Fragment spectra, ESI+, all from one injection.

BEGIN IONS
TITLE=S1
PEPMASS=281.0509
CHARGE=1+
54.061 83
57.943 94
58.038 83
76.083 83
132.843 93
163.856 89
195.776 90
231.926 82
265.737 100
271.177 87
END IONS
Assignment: Reads as inorganic or metal-containing ion. (p = 0.65). Retention time: 6.1 min. CE 35.

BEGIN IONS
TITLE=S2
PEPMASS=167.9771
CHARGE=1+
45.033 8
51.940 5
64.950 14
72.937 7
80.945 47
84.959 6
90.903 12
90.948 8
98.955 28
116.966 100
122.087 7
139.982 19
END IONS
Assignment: Reads as inorganic or metal-containing ion. (p = 0.80). Retention time: 6.8 min. CE 35.

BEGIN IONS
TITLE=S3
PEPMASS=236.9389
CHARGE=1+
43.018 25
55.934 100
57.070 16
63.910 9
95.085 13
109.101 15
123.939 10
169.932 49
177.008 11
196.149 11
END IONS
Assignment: Reads as inorganic or metal-containing ion. (p = 0.80). Retention time: 6.9 min. CE 35.

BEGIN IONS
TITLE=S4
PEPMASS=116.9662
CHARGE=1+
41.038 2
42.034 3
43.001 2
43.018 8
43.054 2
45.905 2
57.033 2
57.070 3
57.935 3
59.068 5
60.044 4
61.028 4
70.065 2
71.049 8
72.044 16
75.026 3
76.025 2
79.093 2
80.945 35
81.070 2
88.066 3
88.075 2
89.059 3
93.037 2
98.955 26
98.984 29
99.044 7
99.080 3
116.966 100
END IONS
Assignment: Reads as inorganic or metal-containing ion. A better scan would help confirm this. (p = 0.78). Retention time: 8.3 min. CE 20.

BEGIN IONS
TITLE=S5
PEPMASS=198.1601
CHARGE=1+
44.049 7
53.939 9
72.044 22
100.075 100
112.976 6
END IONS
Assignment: Tentative composition C10H20N3O+. (p = 0.73). Retention time: 8.5 min. CE 35.
Peak formulas, by exact mass: 44.049 = C2H6N+ (loss of C8H14N2O); 72.044 = C3H6NO+ (loss of C7H14N2); 100.075 = C5H10NO+ (loss of C5H10N2)

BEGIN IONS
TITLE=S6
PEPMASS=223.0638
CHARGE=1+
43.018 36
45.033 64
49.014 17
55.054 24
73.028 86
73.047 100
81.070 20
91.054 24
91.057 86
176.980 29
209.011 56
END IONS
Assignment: Reads as metal adduct ion. A better scan would help confirm this. (p = 0.90). Retention time: 8.7 min. CE 45.

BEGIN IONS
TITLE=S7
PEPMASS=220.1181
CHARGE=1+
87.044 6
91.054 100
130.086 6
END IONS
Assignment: The ion is C9H18NO5+. A better scan would help confirm this. (p = 0.98). Retention time: 8.9 min. CE 35.
Peak formulas, by exact mass: 87.044 = C4H7O2+ (loss of C5H11NO3); 91.054 = C7H7+ (loss of C2H11NO5); 130.086 = C6H12NO2+ (loss of C3H6O3)

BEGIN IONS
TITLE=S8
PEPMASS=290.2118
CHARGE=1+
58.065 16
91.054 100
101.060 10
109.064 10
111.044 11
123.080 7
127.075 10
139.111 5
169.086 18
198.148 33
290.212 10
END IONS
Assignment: Likely formula C18H28NO2 ([M]+, ion C18H28NO2+). (p = 0.82) The spectrum may be mixed. Retention time: 10.5 min. CE 35.
Peak formulas, by exact mass: 58.065 = C3H8N+; 91.054 = C7H7+ (loss of C11H21NO2); 101.060 = C5H9O2+ (loss of C13H19N); 109.064 = C7H9O+ (loss of C11H19NO); 111.044 = C6H7O2+ (loss of C12H21N); 123.080 = C8H11O+ (loss of C10H17NO); 127.075 = C7H11O2+ (loss of C11H17N); 139.111 = C9H15O+ (loss of C9H13NO); 198.148 = C11H20NO2+ (loss of C7H8); 290.212 = C18H28NO2+ (precursor)

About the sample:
Species: Homo sapiens
Acquired on: Thermo Orbitrap Fusion Lumos Tribrid
Study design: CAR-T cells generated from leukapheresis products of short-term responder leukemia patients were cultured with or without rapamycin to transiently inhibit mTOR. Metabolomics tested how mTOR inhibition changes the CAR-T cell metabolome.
This injection: health: leukemia, short-term responder to CD19 CAR T therapy; material: CAR-T cells; method: reversed-phase positive mode; treatment: untreated control; outcome: Short term responders
Title: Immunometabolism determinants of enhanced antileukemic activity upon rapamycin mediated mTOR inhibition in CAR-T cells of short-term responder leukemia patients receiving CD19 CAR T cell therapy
